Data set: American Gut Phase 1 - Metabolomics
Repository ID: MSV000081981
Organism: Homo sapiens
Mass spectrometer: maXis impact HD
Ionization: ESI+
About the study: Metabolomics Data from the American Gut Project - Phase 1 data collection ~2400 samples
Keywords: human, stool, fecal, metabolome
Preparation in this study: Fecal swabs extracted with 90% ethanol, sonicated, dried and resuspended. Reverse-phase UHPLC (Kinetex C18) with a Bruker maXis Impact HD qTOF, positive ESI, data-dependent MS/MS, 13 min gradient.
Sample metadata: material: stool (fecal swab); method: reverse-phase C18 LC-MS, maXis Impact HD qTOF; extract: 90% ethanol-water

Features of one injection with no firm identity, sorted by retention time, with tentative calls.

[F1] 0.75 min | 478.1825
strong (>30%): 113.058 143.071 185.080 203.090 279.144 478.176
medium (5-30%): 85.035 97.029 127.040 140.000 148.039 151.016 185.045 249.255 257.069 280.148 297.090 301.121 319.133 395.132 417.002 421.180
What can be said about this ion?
Fragments with one fitting formula: 127.040 C6H7O3+.

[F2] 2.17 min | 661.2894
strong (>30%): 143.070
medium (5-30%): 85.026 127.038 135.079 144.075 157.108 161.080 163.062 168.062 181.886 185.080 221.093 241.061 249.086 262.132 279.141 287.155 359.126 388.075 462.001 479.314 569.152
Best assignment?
Fragments with one fitting formula: 143.070 C7H11O3+.

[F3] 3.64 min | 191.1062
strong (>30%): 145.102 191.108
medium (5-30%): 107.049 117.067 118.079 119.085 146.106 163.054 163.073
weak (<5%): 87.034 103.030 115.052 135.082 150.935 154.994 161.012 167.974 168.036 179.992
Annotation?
Composition C12H15O2+; not identified further. May be an in-source fragment.
